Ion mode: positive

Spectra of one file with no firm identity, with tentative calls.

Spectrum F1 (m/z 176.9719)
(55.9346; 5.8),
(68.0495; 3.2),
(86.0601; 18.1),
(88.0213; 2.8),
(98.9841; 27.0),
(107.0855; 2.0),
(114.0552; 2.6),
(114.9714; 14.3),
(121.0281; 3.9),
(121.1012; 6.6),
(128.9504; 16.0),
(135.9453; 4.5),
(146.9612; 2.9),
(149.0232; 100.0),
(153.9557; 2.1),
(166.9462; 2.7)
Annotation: Formula: undetermined. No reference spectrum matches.

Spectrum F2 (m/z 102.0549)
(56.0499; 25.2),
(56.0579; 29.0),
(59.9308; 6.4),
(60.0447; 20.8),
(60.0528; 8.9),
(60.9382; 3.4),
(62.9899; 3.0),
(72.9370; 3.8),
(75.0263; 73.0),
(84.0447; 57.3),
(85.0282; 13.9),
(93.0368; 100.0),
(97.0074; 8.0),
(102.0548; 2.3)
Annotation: Composition C4H8NO2+; not identified further. Some main peaks are unassigned, so the spectrum may be mixed.

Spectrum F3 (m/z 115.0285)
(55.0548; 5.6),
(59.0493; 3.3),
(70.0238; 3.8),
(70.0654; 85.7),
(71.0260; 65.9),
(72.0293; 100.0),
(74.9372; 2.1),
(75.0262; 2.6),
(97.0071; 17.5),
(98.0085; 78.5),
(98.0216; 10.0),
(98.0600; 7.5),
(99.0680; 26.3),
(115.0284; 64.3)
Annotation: Formula: undetermined. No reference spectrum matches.

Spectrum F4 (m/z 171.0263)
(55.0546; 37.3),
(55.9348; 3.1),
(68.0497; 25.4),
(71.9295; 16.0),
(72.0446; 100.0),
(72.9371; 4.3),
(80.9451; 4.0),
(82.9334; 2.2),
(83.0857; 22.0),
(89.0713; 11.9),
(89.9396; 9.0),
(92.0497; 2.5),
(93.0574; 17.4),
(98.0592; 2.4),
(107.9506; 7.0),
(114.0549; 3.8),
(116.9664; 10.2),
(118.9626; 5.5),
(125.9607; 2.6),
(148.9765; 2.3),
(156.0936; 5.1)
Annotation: Formula: undetermined. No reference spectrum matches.

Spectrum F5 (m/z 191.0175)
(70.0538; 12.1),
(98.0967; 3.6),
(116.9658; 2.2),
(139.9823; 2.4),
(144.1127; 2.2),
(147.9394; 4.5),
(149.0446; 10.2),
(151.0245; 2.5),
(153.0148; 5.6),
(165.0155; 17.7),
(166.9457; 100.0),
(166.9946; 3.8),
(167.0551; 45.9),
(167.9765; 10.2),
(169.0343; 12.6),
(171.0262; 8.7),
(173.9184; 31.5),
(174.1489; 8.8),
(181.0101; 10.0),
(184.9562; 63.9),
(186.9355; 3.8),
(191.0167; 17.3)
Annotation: Likely inorganic or metal-containing ion.

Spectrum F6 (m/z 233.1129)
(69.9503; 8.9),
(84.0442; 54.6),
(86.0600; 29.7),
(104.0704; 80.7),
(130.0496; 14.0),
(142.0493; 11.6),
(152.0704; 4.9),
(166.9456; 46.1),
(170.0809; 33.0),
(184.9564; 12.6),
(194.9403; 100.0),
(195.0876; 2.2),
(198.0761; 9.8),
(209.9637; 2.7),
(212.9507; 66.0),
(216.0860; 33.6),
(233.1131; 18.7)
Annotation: Composition C9H17N2O5+; not identified further. Likely class: Carboxylic acids and derivatives.
Annotated peaks: m/z 233.1131 C9H17N2O5+ precursor; m/z 216.0860 C9H14NO5+; m/z 198.0761 C9H12NO4+; m/z 170.0809 C8H12NO3+; m/z 152.0704 C8H10NO2+; m/z 142.0493 C6H8NO3+; m/z 130.0496 C5H8NO3+; m/z 104.0704 C4H10NO2+; m/z 86.0600 C4H8NO+; m/z 84.0442 C4H6NO+

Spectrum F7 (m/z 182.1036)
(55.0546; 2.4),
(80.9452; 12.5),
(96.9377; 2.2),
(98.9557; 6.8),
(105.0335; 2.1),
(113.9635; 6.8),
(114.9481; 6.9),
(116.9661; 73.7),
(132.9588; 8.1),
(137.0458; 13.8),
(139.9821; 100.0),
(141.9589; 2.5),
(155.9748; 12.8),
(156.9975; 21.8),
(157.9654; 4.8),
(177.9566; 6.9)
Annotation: Mass differences fit C2H7N to 137.0458. Small ions: 137.0458 C5H5N4O+. Formula: undetermined. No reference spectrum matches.

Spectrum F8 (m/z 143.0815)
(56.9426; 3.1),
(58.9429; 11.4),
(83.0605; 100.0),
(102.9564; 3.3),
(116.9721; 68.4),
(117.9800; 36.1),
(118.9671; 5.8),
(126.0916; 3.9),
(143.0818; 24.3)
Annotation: Composition C6H11N2O2+; not identified further.

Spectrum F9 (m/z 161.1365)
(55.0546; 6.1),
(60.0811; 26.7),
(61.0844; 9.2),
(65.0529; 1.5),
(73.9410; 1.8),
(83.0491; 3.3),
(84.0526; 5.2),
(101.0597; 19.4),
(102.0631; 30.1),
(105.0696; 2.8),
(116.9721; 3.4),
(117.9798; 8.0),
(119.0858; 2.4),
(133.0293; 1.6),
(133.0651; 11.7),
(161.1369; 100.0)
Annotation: Mass differences fit C3H9N to 102.0631. Formula: undetermined. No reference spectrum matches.

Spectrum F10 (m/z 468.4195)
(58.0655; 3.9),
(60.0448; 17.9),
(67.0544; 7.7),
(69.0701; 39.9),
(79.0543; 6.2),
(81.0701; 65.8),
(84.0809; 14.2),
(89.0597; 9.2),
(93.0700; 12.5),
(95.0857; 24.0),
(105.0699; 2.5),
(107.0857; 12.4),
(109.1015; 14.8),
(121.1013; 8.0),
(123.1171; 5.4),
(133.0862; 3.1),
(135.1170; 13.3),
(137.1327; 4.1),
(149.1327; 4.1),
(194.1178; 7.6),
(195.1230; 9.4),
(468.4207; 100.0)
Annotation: Tentative composition C32H54NO+.
Annotated peaks: m/z 468.4207 C32H54NO+ precursor; m/z 149.1327 C11H17+; m/z 137.1327 C10H17+; m/z 135.1170 C10H15+; m/z 123.1171 C9H15+; m/z 121.1013 C9H13+; m/z 109.1015 C8H13+; m/z 107.0857 C8H11+; m/z 95.0857 C7H11+; m/z 93.0700 C7H9+; m/z 84.0809 C5H10N+; m/z 81.0701 C6H9+; m/z 79.0543 C6H7+; m/z 69.0701 C5H9+; m/z 67.0544 C5H7+; m/z 60.0448 C2H6NO+; m/z 58.0655 C3H8N+

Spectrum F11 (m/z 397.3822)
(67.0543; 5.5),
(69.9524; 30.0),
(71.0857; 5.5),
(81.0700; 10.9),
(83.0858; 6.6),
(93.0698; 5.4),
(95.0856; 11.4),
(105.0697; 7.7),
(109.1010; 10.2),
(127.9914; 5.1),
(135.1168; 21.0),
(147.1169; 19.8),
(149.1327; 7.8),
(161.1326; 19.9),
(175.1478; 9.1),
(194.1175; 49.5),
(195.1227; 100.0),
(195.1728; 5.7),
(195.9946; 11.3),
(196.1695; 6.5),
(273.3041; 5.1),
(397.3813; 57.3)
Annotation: Small ions: 161.1326 C12H17+, 149.1327 C11H17+, 147.1169 C11H15+, 135.1168 C10H15+, 109.1010 C8H13+, 105.0697 C8H9+, 95.0856 C7H11+, 93.0698 C7H9+, 83.0858 C6H11+, 81.0700 C6H9+, 71.0857 C5H11+, 67.0543 C5H7+. Formula: undetermined. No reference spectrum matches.

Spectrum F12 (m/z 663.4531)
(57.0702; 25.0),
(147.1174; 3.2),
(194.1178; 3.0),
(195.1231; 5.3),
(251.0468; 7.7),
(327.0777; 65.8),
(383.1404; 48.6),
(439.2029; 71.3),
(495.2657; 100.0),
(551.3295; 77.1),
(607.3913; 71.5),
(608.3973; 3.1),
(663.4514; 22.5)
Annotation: [M+H]+ of C42H63O4P, probably Tris(2,4-di-tert-butylphenyl)phosphate, CC(C)(C)c1ccc(OP(=O)(Oc2ccc(C(C)(C)C)cc2C(C)(C)C)Oc2ccc(C(C)(C)C)cc2C(C)(C)C)c(C(C)(C)C)c1.
Annotated peaks: m/z 663.4514 C42H64O4P+ precursor; m/z 607.3913 C38H56O4P+; m/z 551.3295 C34H48O4P+; m/z 495.2657 C30H40O4P+; m/z 439.2029 C26H32O4P+; m/z 383.1404 C22H24O4P+; m/z 327.0777 C18H16O4P+; m/z 251.0468 C12H12O4P+; m/z 57.0702 C4H9+ (piece *C(C)(C)C)
Possible structures for C42H63O4P [M+H]+ (probability): Tris(2,4-di-tert-butylphenyl)phosphate, CC(C)(C)c1ccc(OP(=O)(Oc2ccc(C(C)(C)C)cc2C(C)(C)C)Oc2ccc(C(C)(C)C)cc2C(C)(C)C)c(C(C)(C)C)c1 0.75; tris(3,5-ditert-butylphenyl) phosphate, CC(C)(C)c1cc(OP(=O)(Oc2cc(C(C)(C)C)cc(C(C)(C)C)c2)Oc2cc(C(C)(C)C)cc(C(C)(C)C)c2)cc(C(C)(C)C)c1 0.04; other 0.21

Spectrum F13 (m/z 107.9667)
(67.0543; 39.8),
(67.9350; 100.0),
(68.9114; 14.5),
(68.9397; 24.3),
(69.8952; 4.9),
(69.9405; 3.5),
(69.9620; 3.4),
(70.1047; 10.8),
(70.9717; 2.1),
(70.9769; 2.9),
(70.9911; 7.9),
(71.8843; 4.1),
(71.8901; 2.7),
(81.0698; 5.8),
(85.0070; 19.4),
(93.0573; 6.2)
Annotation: Formula: undetermined. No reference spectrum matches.

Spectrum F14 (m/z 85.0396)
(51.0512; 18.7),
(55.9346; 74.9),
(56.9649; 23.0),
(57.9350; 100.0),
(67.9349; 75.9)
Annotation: Tentative composition C3H5N2O+.

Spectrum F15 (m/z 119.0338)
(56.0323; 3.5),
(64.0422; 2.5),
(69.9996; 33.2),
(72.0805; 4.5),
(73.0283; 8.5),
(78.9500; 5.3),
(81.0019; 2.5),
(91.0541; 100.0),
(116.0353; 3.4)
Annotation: Composition C4H7O4+; not identified further. Some main peaks are unassigned, so the spectrum may be mixed.

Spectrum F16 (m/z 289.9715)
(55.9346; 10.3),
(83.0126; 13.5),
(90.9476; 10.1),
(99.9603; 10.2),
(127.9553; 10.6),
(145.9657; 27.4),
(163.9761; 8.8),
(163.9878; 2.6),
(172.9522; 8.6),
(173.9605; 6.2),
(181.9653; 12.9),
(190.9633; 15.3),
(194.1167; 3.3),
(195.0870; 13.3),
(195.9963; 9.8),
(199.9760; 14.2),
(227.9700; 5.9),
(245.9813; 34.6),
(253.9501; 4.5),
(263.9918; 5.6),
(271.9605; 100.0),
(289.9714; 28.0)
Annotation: Likely inorganic or metal-containing ion.

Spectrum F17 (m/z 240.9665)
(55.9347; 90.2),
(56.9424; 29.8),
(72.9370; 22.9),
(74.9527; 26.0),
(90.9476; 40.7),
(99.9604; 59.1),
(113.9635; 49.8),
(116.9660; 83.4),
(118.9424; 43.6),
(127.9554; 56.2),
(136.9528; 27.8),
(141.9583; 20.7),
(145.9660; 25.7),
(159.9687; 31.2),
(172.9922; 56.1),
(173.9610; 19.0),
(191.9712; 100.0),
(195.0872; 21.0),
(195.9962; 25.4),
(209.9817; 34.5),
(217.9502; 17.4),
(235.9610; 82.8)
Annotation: Likely inorganic or metal-containing ion.

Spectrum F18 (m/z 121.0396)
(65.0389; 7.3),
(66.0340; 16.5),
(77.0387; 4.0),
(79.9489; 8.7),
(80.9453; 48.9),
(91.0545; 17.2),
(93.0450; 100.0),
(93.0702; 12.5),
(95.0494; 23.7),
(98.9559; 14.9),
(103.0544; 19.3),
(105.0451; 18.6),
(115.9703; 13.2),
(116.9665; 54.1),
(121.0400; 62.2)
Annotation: Composition C6H5N2O+; not identified further. Some main peaks are unassigned, so the spectrum may be mixed.

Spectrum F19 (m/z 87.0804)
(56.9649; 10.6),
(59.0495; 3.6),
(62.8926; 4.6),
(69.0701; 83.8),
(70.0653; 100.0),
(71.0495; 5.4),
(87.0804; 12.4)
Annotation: Mass differences fit H2O to 69.0701. Small ions: 71.0495 C4H7O+, 69.0701 C5H9+. Formula: undetermined. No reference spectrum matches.

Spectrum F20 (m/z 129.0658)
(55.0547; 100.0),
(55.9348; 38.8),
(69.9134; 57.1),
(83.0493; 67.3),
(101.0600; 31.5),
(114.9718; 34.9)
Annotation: Ion C5H9N2O2+, likely [M+H]+ of C5H8N2O2; structure open.

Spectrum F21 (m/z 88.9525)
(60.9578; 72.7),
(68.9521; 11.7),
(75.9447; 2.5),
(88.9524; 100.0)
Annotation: Likely inorganic or metal-containing ion.

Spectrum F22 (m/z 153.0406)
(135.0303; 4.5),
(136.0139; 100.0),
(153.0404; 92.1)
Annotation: [M+H]+ of C5H4N4O2, probably Oxypurinol, O=c1nc2[nH][nH]cc-2c(=O)[nH]1.
Annotated peaks: m/z 153.0404 C5H5N4O2+ precursor; m/z 135.0303 C5H3N4O+
Possible structures for C5H4N4O2 [M+H]+ (probability): Oxypurinol, O=c1nc2[nH][nH]cc-2c(=O)[nH]1 0.71; other 0.29
